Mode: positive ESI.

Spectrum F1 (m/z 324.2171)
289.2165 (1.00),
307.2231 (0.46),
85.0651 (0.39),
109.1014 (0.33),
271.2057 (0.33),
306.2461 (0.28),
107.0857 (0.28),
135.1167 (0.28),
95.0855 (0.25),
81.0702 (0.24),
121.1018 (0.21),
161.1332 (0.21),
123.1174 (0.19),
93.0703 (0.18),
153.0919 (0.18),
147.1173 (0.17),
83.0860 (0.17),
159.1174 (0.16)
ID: Likely formula C18H26O4 ([M+NH4]+, ion C18H30NO4+). This scan alone may not settle the call. Eluted at 620 s.
Peak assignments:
  81.0702: C6H9+
  83.0860: C6H11+
  85.0651: C5H9O+
  93.0703: C7H9+
  95.0855: C7H11+
  107.0857: C8H11+
  109.1014: C8H13+
  123.1174: C9H15+
  135.1167: C10H15+
  147.1173: C11H15+
  153.0919: C9H13O2+
  159.1174: C12H15+
  161.1332: C12H17+

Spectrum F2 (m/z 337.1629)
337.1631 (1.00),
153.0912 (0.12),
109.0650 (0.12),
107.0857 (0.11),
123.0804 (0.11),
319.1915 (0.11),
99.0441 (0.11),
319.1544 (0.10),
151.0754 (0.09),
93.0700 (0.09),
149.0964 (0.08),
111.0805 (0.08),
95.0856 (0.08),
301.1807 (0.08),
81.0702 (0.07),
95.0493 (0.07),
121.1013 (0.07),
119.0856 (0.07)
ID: Ion formula probably C16H26NaO6+. Another ion of the same compound would help confirm this. Eluted at 437 s.
Peak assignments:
  81.0702: C6H9+
  93.0700: C7H9+
  95.0493: C6H7O+
  95.0856: C7H11+
  99.0441: C5H7O2+
  107.0857: C8H11+
  109.0650: C7H9O+
  111.0805: C7H11O+
  119.0856: C9H11+
  149.0964: C10H13O+
  151.0754: C9H11O2+
  153.0912: C9H13O2+
  337.1631: precursor

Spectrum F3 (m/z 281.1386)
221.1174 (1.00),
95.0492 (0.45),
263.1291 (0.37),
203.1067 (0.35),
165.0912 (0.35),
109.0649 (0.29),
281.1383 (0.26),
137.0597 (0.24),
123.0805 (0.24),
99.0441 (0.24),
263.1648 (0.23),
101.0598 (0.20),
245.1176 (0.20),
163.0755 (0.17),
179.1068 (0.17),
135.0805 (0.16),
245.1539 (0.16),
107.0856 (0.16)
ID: Likely formula C15H20O5 ([M+H]+, ion C15H21O5+). Eluted at 402 s.
Peak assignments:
  95.0492: C6H7O+
  99.0441: C5H7O2+
  101.0598: C5H9O2+
  107.0856: C8H11+
  109.0649: C7H9O+
  135.0805: C9H11O+
  137.0597: C8H9O2+
  163.0755: C10H11O2+
  165.0912: C10H13O2+
  179.1068: C11H15O2+
  203.1067: C13H15O2+ (loss of C2H6O3)
  221.1174: C13H17O3+ (loss of C2H4O2)
  245.1176: C15H17O3+ (loss of 2 H2O)
  281.1383: precursor

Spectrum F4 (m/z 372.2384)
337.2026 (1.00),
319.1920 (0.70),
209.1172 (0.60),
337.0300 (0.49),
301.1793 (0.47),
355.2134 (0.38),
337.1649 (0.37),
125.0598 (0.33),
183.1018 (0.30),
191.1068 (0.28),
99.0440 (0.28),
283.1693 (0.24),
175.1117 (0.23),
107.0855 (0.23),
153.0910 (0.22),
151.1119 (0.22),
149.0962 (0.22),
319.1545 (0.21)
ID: Likely formula C19H30O6 ([M+NH4]+, ion C19H34NO6+). Eluted at 400 s.
Peak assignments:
  99.0440: C5H7O2+
  107.0855: C8H11+
  125.0598: C7H9O2+
  149.0962: C10H13O+
  151.1119: C10H15O+
  153.0910: C9H13O2+
  175.1117: C12H15O+
  183.1018: C10H15O3+
  191.1068: C12H15O2+
  209.1172: C12H17O3+
  283.1693: C19H23O2+ (loss of H11NO4)
  301.1793: C19H25O3+ (loss of H9NO3)

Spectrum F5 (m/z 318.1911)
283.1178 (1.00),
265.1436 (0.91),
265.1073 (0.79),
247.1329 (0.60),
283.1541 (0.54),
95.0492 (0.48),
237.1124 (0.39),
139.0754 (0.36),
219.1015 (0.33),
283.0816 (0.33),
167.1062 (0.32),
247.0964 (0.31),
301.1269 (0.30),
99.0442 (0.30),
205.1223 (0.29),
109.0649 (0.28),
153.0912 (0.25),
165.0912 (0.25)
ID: Likely formula C15H24O6 ([M+NH4]+, ion C15H28NO6+). Eluted at 190 s.
Peak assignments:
  95.0492: C6H7O+
  99.0442: C5H7O2+
  109.0649: C7H9O+
  139.0754: C8H11O2+
  153.0912: C9H13O2+
  165.0912: C10H13O2+
  167.1062: C10H15O2+
  205.1223: C13H17O2+
  219.1015: C13H15O3+ (loss of C2H13NO3)
  237.1124: C13H17O4+ (loss of C2H11NO2)
  247.1329: C15H19O3+ (loss of H9NO3)
  265.1436: C15H21O4+ (loss of 2 H2O + NH3)
  283.1541: C15H23O5+ (loss of H2O + NH3)

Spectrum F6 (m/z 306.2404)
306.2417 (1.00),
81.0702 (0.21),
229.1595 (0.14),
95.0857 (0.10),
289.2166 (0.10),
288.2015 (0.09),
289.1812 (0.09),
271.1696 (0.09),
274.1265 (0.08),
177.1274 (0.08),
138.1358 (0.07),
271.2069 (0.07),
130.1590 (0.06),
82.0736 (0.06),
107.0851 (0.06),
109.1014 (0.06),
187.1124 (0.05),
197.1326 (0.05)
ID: Composition C17H33NNaO2+; not identified further. Another ion of the same compound would help confirm this. Eluted at 621 s.

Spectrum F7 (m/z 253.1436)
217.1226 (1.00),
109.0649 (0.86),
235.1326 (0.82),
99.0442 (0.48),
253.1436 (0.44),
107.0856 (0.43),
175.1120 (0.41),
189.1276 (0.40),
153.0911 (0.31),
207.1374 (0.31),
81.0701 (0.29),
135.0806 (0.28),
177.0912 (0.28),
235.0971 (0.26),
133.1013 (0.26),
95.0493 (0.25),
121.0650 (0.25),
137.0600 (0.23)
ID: Composition C14H21O4+; not identified further. This scan alone may not settle the call. Eluted at 293 s.
Peak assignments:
  81.0701: C6H9+
  95.0493: C6H7O+
  99.0442: C5H7O2+
  107.0856: C8H11+
  109.0649: C7H9O+
  121.0650: C8H9O+
  133.1013: C10H13+
  135.0806: C9H11O+
  137.0600: C8H9O2+
  153.0911: C9H13O2+
  175.1120: C12H15O+ (loss of C2H6O3)
  177.0912: C11H13O2+ (loss of C3H8O2)
  189.1276: C13H17O+ (loss of CH2O2 + H2O)
  207.1374: C13H19O2+ (loss of CH2O2)
  217.1226: C14H17O2+ (loss of 2 H2O)
  235.1326: C14H19O3+ (loss of H2O)
  253.1436: precursor

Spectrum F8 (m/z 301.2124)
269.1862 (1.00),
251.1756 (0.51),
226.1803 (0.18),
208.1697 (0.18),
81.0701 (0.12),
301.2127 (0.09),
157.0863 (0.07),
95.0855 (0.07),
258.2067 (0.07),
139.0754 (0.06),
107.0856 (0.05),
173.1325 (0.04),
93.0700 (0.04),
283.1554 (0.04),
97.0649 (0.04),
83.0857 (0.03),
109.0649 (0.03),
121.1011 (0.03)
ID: Likely formula C15H28N2O4 ([M+H]+, ion C15H29N2O4+). Eluted at 385 s.
Peak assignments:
  81.0701: C6H9+
  95.0855: C7H11+
  107.0856: C8H11+
  139.0754: C8H11O2+
  157.0863: C8H13O3+
  173.1325: C13H17+
  208.1697: C13H22NO+ (loss of C2H7NO3)
  226.1803: C13H24NO2+ (loss of C2H5NO2)
  251.1756: C14H23N2O2+ (loss of CH6O2)
  258.2067: C14H28NO3+ (loss of HNCO)
  269.1862: C14H25N2O3+ (loss of CH4O)
  301.2127: precursor

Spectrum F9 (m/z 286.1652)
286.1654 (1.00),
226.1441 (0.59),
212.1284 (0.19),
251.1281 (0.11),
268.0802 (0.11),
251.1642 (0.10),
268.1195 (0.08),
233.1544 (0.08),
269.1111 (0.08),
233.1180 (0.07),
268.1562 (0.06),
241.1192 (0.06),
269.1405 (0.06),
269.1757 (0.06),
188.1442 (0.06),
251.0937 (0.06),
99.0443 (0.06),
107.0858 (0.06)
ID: Ion formula probably C14H24NO5+. Eluted at 87 s.
Peak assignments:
  99.0443: C5H7O2+
  107.0858: C8H11+
  188.1442: C13H18N+ (loss of CH6O5)
  212.1284: C11H18NO3+ (loss of C3H6O2)
  226.1441: C12H20NO3+ (loss of C2H4O2)
  233.1180: C14H17O3+ (loss of 2 H2O + NH3)
  251.1281: C14H19O4+ (loss of H2O + NH3)
  286.1654: precursor

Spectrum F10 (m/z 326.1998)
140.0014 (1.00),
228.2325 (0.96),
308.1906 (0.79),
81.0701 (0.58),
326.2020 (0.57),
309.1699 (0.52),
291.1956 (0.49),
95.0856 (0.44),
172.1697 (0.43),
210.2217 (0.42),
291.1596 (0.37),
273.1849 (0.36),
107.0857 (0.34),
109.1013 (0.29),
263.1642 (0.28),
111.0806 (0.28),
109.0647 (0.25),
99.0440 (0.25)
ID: By mass alone: 172.1697 C10H22NO+, 111.0806 C7H11O+, 109.1013 C8H13+, 109.0647 C7H9O+, 107.0857 C8H11+, 99.0440 C5H7O2+, 95.0856 C7H11+, 81.0701 C6H9+. Eluted at 527 s.

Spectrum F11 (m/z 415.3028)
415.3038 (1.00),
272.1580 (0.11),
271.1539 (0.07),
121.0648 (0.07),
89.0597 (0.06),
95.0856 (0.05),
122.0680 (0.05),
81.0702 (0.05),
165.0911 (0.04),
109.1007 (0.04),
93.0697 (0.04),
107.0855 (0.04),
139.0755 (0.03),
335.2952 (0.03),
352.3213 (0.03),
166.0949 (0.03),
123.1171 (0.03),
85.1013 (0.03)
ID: Likely formula C21H44O6 ([M+Na]+, ion C21H44NaO6+). Class: Organooxygen compounds. Another ion of the same compound would help confirm this. Eluted at 644 s.
Peak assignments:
  81.0702: C6H9+
  85.1013: C6H13+
  93.0697: C7H9+
  95.0856: C7H11+
  107.0855: C8H11+
  109.1007: C8H13+
  121.0648: C8H9O+
  123.1171: C9H15+
  139.0755: C8H11O2+
  165.0911: C10H13O2+
  415.3038: precursor

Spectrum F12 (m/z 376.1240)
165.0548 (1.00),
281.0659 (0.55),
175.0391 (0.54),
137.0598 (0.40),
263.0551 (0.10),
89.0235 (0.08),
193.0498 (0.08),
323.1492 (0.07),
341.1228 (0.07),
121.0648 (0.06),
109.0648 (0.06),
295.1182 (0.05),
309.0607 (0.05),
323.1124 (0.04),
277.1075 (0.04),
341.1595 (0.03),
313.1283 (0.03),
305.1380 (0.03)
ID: Ion formula probably C15H22NO10+. Eluted at 261 s.
Peak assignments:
  89.0235: C3H5O3+
  109.0648: C7H9O+
  121.0648: C8H9O+
  137.0598: C8H9O2+
  165.0548: C9H9O3+
  175.0391: C10H7O3+
  193.0498: C10H9O4+
  263.0551: C13H11O6+
  281.0659: C13H13O7+ (loss of C2H9NO3)
  309.0607: C14H13O8+ (loss of CH9NO2)

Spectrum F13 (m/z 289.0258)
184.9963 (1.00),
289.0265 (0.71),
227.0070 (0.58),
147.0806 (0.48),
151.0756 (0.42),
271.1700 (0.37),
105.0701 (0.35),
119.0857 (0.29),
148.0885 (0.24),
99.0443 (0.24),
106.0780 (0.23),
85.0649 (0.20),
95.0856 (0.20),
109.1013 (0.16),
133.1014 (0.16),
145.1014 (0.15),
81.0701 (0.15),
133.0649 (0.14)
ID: By mass alone: 85.0649 C5H9O+, 81.0701 C6H9+. Eluted at 574 s.

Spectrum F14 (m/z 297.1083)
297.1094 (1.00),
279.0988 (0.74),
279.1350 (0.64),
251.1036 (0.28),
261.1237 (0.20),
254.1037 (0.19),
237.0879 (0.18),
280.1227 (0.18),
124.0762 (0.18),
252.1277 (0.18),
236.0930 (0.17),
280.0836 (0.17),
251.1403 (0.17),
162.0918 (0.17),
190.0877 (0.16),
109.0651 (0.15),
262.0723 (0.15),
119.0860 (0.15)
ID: Likely formula C13H16N2O6 ([M+H]+, ion C13H17N2O6+). Eluted at 92 s.

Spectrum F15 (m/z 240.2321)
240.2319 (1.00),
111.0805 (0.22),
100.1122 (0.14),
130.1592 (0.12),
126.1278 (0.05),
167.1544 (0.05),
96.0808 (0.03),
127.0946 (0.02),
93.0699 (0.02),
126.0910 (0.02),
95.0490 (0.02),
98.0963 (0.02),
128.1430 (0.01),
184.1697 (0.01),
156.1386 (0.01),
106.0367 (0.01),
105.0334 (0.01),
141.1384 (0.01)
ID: Likely formula C15H29NO ([M+H]+, ion C15H30NO+). Eluted at 638 s.
Peak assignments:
  93.0699: C7H9+
  95.0490: C6H7O+
  96.0808: C6H10N+
  98.0963: C6H12N+
  100.1122: C6H14N+
  111.0805: C7H11O+
  126.0910: C7H12NO+
  126.1278: C8H16N+
  128.1430: C8H18N+
  130.1592: C8H20N+
  156.1386: C9H18NO+ (loss of C6H12)
  184.1697: C11H22NO+ (loss of C4H8)
  240.2319: precursor

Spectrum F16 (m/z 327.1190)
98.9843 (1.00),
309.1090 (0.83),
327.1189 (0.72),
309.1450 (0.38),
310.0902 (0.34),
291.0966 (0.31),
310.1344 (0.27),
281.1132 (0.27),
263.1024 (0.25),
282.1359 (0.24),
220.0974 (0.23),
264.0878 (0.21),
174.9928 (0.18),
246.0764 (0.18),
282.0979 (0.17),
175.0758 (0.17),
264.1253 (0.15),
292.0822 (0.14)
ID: Composition C14H19N2O7+; not identified further. Eluted at 102 s.
Peak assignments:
  175.0758: C11H11O2+
  220.0974: C12H14NO3+
  246.0764: C13H12NO4+ (loss of CH7NO3)
  263.1024: C13H15N2O4+ (loss of CH2O2 + H2O)
  264.0878: C13H14NO5+ (loss of CH5NO2)
  281.1132: C13H17N2O5+ (loss of CH2O2)
  282.0979: C13H16NO6+ (loss of CH3NO)
  292.0822: C14H14NO6+ (loss of H2O + NH3)
  309.1090: C14H17N2O6+ (loss of H2O)
  327.1189: precursor

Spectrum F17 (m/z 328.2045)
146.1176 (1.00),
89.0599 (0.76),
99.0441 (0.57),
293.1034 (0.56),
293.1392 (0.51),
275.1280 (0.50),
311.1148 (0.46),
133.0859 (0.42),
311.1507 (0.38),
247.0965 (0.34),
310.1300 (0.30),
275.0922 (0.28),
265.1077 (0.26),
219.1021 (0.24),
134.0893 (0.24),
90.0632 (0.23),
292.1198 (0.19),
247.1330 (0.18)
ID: Ion formula probably C14H31O8+. What was isolated is the M+1 isotope of that ion. Eluted at 201 s.

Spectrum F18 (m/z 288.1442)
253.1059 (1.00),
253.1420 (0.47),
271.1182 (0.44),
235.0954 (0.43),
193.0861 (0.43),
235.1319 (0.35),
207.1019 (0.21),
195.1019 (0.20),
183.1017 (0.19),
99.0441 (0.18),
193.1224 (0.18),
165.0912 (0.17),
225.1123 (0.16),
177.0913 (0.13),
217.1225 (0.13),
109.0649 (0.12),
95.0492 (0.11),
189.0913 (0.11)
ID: Likely formula C13H18O6 ([M+NH4]+, ion C13H22NO6+). Eluted at 265 s.
Peak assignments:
  95.0492: C6H7O+
  99.0441: C5H7O2+
  109.0649: C7H9O+
  165.0912: C10H13O2+
  177.0913: C11H13O2+
  183.1017: C10H15O3+
  189.0913: C12H13O2+ (loss of CH9NO4)
  193.0861: C11H13O3+ (loss of C2H9NO3)
  193.1224: C12H17O2+ (loss of CH5NO4)
  195.1019: C11H15O3+ (loss of C2H7NO3)
  207.1019: C12H15O3+ (loss of CH7NO3)
  225.1123: C12H17O4+ (loss of CH5NO2)
  271.1182: C13H19O6+ (loss of NH3)

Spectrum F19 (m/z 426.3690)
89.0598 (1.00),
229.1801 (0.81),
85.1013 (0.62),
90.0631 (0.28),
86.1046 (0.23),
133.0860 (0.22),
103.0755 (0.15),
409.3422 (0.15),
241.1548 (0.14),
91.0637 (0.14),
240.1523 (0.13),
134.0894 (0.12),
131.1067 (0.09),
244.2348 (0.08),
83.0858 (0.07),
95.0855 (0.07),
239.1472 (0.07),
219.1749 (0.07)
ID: Ion formula probably C24H48N3O3+. Eluted at 654 s.
Peak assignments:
  83.0858: C6H11+
  85.1013: C6H13+
  95.0855: C7H11+
  103.0755: C5H11O2+
  131.1067: C7H15O2+
  219.1749: C15H23O+
  229.1801: C13H25O3+
  241.1548: C12H21N2O3+
  409.3422: C24H45N2O3+ (loss of NH3)

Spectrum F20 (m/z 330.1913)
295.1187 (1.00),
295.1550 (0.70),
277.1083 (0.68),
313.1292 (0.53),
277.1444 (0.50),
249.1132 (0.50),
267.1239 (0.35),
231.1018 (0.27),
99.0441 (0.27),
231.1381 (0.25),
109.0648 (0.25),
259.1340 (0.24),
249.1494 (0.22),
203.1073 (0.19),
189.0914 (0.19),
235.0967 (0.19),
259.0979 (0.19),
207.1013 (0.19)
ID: Likely formula C16H24O6 ([M+NH4]+, ion C16H28NO6+). Eluted at 262 s.
Peak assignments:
  99.0441: C5H7O2+
  109.0648: C7H9O+
  203.1073: C13H15O2+
  231.1018: C14H15O3+ (loss of C2H13NO3)
  231.1381: C15H19O2+ (loss of CH9NO4)
  235.0967: C13H15O4+ (loss of C3H13NO2)
  249.1132: C14H17O4+ (loss of C2H11NO2)
  249.1494: C15H21O3+ (loss of CH7NO3)
  259.1340: C16H19O3+ (loss of H9NO3)
  267.1239: C14H19O5+ (loss of C2H9NO)
  277.1444: C16H21O4+ (loss of 2 H2O + NH3)
  295.1550: C16H23O5+ (loss of H2O + NH3)

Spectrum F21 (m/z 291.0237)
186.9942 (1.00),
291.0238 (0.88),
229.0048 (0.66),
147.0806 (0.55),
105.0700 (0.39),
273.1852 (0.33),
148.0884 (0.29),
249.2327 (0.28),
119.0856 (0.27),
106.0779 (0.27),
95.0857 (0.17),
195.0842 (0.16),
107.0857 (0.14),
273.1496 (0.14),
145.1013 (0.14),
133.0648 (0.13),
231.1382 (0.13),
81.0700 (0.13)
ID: By mass alone: 81.0700 C6H9+. Ranked ion formulas (unconfirmed): C15H12ClO2S+ (score 0.42, explains 67%). Eluted at 574 s.

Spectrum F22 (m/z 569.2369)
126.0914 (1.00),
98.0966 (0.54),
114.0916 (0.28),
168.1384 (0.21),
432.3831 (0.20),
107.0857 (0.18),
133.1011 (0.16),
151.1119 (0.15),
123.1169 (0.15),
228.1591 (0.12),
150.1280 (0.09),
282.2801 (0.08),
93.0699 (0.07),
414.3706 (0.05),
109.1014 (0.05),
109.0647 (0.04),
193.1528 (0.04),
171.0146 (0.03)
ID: By mass alone: 168.1384 C10H18NO+, 151.1119 C10H15O+, 150.1280 C10H16N+, 133.1011 C10H13+, 126.0914 C7H12NO+, 123.1169 C9H15+, 114.0916 C6H12NO+, 109.1014 C8H13+, 107.0857 C8H11+, 98.0966 C6H12N+, 93.0699 C7H9+. Eluted at 704 s.

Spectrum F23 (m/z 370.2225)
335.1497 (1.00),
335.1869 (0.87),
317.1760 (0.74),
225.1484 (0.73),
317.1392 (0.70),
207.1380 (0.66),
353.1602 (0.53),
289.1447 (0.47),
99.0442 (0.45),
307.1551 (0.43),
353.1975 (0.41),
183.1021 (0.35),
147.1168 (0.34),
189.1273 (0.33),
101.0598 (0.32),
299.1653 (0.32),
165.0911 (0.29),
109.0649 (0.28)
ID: Likely formula C19H28O6 ([M+NH4]+, ion C19H32NO6+). Eluted at 389 s.
Peak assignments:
  99.0442: C5H7O2+
  101.0598: C5H9O2+
  109.0649: C7H9O+
  147.1168: C11H15+
  165.0911: C10H13O2+
  183.1021: C10H15O3+
  189.1273: C13H17O+
  207.1380: C13H19O2+
  225.1484: C13H21O3+
  289.1447: C17H21O4+ (loss of C2H11NO2)
  299.1653: C19H23O3+ (loss of H9NO3)
  307.1551: C17H23O5+ (loss of C2H9NO)
  317.1760: C19H25O4+ (loss of 2 H2O + NH3)

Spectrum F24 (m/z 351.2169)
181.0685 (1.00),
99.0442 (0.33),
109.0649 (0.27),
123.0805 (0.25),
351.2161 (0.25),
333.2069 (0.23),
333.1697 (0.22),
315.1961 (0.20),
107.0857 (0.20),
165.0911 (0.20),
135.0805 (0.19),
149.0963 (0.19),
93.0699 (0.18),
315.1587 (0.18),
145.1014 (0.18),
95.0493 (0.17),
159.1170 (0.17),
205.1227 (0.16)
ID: Likely formula C20H30O5 ([M+H]+, ion C20H31O5+). Eluted at 396 s.
Peak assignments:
  93.0699: C7H9+
  95.0493: C6H7O+
  99.0442: C5H7O2+
  107.0857: C8H11+
  109.0649: C7H9O+
  135.0805: C9H11O+
  145.1014: C11H13+
  149.0963: C10H13O+
  159.1170: C12H15+
  165.0911: C10H13O2+
  205.1227: C13H17O2+
  315.1961: C20H27O3+ (loss of 2 H2O)
  333.2069: C20H29O4+ (loss of H2O)
  351.2161: precursor

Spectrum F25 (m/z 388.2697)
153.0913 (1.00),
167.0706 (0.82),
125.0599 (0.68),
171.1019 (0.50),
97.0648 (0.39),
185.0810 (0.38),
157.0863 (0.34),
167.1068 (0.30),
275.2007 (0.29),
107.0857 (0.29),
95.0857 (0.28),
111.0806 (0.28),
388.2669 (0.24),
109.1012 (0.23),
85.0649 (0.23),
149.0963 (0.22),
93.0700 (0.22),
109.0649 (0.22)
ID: Likely formula C20H34O6 ([M+NH4]+, ion C20H38NO6+). Eluted at 583 s.
Peak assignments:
  85.0649: C5H9O+
  93.0700: C7H9+
  95.0857: C7H11+
  97.0648: C6H9O+
  107.0857: C8H11+
  109.0649: C7H9O+
  109.1012: C8H13+
  111.0806: C7H11O+
  125.0599: C7H9O2+
  149.0963: C10H13O+
  153.0913: C9H13O2+
  157.0863: C8H13O3+
  167.0706: C9H11O3+
  167.1068: C10H15O2+
  171.1019: C9H15O3+
  185.0810: C9H13O4+
  275.2007: C18H27O2+
  388.2669: precursor

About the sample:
Source given for the study: environmental samples
Mass spectrometer: Q Exactive
Study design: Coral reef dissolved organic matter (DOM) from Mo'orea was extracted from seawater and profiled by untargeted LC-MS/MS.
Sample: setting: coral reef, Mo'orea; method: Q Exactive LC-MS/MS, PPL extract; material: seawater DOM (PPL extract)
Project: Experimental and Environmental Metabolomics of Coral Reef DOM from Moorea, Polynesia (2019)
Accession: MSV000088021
